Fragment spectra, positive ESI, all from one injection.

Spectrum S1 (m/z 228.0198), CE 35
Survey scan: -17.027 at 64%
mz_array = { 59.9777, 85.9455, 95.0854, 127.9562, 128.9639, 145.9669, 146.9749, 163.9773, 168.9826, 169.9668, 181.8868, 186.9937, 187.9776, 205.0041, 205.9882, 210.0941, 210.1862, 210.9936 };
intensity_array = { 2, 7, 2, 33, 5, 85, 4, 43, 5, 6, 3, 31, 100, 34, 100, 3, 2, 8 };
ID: Reads as inorganic or metal-containing ion. (p = 0.80). Retention time: 5.0 min.

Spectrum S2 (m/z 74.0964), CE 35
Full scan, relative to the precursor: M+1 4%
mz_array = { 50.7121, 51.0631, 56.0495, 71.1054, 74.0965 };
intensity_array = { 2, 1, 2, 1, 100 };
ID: Composition C4H12N+; not identified further. Possibly formed in the source. Retention time: 5.1 min.

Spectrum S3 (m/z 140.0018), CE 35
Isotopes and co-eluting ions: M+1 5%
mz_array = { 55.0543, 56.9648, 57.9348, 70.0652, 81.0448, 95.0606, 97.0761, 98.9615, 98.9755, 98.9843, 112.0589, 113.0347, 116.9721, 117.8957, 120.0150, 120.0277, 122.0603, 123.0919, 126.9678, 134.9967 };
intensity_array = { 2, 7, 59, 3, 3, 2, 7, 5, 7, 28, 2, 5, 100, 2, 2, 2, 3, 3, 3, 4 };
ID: Reads as inorganic or metal-containing ion. (p = 0.80). Retention time: 5.1 min.

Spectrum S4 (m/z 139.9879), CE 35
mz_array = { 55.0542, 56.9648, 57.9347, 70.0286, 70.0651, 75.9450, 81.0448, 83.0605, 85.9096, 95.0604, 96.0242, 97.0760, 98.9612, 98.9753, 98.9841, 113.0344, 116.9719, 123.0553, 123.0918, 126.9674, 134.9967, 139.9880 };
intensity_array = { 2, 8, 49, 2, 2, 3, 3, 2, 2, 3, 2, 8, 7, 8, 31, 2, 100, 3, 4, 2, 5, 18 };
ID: Reads as inorganic or metal-containing ion. (p = 0.80) The spectrum may be mixed. Retention time: 5.1 min.

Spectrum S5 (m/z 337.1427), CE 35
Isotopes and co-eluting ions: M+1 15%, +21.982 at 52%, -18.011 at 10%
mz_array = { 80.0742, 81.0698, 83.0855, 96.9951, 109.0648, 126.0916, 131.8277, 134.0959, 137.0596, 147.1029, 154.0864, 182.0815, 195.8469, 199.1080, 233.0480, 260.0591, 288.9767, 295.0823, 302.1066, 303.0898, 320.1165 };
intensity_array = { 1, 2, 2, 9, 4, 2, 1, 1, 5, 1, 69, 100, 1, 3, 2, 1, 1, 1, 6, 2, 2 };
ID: Best ion formula, uncertain: C13H25N2O6S+. (p = 0.74). Retention time: 5.1 min.
Peak formulas, by exact mass: 96.9951 CH5O3S+; 137.0596 C8H9O2+; 154.0864 C8H12NO2+; 182.0815 C9H12NO3+; 302.1066 C13H20NO5S+ (H2O + NH3 lost)

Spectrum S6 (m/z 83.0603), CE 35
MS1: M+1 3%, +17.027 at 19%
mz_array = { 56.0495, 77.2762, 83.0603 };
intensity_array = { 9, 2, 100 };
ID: Likely formula C4H6N2 ([M+H]+, ion C4H7N2+). This scan alone may not settle the call. (p = 0.70). Retention time: 5.1 min.
Peak formulas, by exact mass: 56.0495 C3H6N+ (HCN lost); 83.0603 C4H7N2+ precursor
Candidates for C4H6N2 [M+H]+, with the chance of each: 0.19 Fomepizole, Cc1cn[nH]c1; 0.05 1-Methylimidazole, Cn1ccnc1; 0.76 not listed

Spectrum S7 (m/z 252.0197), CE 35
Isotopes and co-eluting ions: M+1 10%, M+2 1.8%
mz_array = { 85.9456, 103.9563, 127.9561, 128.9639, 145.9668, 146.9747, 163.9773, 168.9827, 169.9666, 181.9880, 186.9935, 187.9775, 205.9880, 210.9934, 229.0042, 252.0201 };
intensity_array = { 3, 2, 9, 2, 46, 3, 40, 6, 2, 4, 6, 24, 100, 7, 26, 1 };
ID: Reads as inorganic or metal-containing ion. (p = 0.80). Retention time: 5.1 min.

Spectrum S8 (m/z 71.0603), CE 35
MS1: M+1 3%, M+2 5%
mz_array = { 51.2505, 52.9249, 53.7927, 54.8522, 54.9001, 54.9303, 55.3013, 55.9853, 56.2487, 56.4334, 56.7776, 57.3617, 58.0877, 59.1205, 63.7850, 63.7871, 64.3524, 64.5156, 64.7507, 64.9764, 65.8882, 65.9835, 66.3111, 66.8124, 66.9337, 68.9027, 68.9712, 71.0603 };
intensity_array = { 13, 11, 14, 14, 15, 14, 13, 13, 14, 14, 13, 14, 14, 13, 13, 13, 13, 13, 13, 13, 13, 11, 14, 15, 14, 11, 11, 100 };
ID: Best ion formula, uncertain: C3H7N2+. Possibly formed in the source. Much of the strong signal is not assigned to this ion. Retention time: 5.1 min.

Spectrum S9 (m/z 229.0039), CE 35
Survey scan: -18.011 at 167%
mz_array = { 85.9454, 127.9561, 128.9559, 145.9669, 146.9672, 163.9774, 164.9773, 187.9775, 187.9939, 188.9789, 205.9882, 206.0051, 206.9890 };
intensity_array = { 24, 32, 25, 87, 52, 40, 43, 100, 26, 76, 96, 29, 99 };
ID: Reads as inorganic or metal-containing ion. (p = 0.80). Retention time: 5.1 min.

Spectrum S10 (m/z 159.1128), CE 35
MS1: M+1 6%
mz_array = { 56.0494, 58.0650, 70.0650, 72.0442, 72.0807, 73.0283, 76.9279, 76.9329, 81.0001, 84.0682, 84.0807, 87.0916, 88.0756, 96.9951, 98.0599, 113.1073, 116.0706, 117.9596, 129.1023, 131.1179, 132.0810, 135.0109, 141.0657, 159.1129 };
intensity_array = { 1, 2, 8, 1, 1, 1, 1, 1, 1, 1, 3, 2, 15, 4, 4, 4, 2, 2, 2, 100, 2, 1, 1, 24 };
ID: Likely 4-(2-hydroxyethyl)piperazine-1-carbaldehyde, O=CN1CCN(CCO)CC1 (C7H14N2O2, [M+H]+). (p = 0.74). Retention time: 5.1 min.
Peak formulas, by exact mass: 70.0650 C4H8N+ (C3H7NO2 lost); 88.0756 C4H10NO+ (C3H5NO lost); 131.1179 C6H15N2O+ (CO lost); 159.1129 C7H15N2O2+ precursor
Candidates for C7H14N2O2 [M+H]+, with the chance of each: 0.74 4-(2-hydroxyethyl)piperazine-1-carbaldehyde, O=CN1CCN(CCO)CC1; 0.03 1-(2-hydroxyethyl)-3-methylpiperazin-2-one, CC1NCCN(CCO)C1=O; 0.23 not listed

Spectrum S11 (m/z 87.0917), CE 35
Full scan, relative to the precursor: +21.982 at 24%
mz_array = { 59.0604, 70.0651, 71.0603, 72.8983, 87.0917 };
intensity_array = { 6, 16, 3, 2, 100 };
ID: Likely formula C4H10N2 ([M+H]+, ion C4H11N2+). (p = 0.83). Retention time: 5.2 min.
Peak formulas, by exact mass: 59.0604 C2H7N2+ (C2H4 lost); 70.0651 C4H8N+ (NH3 lost); 71.0603 C3H7N2+ (CH4 lost); 87.0917 C4H11N2+ precursor

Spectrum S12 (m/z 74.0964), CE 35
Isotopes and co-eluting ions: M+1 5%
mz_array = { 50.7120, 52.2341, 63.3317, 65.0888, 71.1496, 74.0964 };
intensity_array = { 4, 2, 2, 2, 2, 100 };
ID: Best ion formula, uncertain: C4H12N+. This scan alone may not settle the call. Retention time: 5.2 min.

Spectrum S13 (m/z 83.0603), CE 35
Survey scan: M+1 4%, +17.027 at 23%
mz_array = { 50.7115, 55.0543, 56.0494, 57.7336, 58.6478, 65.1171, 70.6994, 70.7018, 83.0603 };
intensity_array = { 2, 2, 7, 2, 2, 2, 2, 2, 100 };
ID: Composition C4H7N2+; not identified further. Possibly formed in the source. Retention time: 5.2 min.

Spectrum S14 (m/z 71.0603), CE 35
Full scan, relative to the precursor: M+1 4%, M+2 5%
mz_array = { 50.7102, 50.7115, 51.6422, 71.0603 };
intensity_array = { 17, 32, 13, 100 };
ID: Composition C3H7N2+; not identified further. Possibly formed in the source. Retention time: 5.2 min.

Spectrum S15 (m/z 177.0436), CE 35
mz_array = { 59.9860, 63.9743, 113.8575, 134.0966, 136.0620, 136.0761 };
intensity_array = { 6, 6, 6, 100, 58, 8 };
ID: No formula scored well. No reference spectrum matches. Retention time: 5.2 min.

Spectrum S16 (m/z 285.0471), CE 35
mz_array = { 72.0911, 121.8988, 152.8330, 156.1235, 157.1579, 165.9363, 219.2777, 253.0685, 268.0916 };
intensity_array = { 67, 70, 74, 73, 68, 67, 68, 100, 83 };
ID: Best ion formula, uncertain: C10H13N4O2S2+. This scan alone may not settle the call. Much of the strong signal is not assigned to this ion. Retention time: 5.2 min.

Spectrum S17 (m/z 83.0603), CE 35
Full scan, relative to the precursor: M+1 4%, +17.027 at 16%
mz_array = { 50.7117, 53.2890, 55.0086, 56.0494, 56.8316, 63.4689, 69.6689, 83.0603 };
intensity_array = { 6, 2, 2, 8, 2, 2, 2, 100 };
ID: Composition C4H7N2+; not identified further. This scan alone may not settle the call. Retention time: 5.3 min.

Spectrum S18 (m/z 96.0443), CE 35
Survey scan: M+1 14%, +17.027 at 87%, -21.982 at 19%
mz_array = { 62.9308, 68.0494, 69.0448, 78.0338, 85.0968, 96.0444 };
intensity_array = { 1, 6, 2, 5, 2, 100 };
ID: Likely formula C5H5NO ([M+H]+, ion C5H6NO+). (p = 0.77). Retention time: 5.3 min.
Peak formulas, by exact mass: 68.0494 C4H6N+ (CO lost); 78.0338 C5H4N+ (H2O lost); 96.0444 C5H6NO+ precursor
Candidates for C5H5NO [M+H]+, with the chance of each: 0.27 4-Pyridinol, O=c1cc[nH]cc1; 0.04 2-Pyridone, O=c1cccc[nH]1; 0.04 3-hydroxypyridine, Oc1cccnc1; 0.65 not listed

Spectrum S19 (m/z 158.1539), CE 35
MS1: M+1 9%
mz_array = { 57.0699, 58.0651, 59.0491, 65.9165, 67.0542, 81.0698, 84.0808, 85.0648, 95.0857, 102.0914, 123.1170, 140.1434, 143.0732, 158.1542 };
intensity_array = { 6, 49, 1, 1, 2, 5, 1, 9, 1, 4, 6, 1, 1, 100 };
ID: [M+H]+ of C9H19NO; a weak lead is 2,2,6,6-Tetramethyl-4-piperidinol, CC1(C)CC(O)CC(C)(C)N1 or something close to it. (p = 0.52). Retention time: 5.3 min.
Peak formulas, by exact mass: 57.0699 C4H9+; 58.0651 C3H8N+; 67.0542 C5H7+ (C4H13NO lost); 81.0698 C6H9+ (C3H11NO lost); 85.0648 C5H9O+ (C4H11N lost); 102.0914 C5H12NO+ (C4H8 lost); 123.1170 C9H15+ (H2O + NH3 lost); 158.1542 C9H20NO+ precursor
Candidates for C9H19NO [M+H]+, with the chance of each: 0.45 2,2,6,6-Tetramethyl-4-piperidinol, CC1(C)CC(O)CC(C)(C)N1; 0.55 not listed

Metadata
Species: Homo sapiens
Mass spectrometer: Thermo Orbitrap Fusion Lumos Tribrid
Study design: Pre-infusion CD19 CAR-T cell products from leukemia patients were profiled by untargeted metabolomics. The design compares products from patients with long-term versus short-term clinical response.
Sample metadata: clinical group: leukemia; material: pre-infusion CD19 CAR-T cells; method: HILIC positive mode; sample source: CAR-T cells; outcome: Short term responders
Data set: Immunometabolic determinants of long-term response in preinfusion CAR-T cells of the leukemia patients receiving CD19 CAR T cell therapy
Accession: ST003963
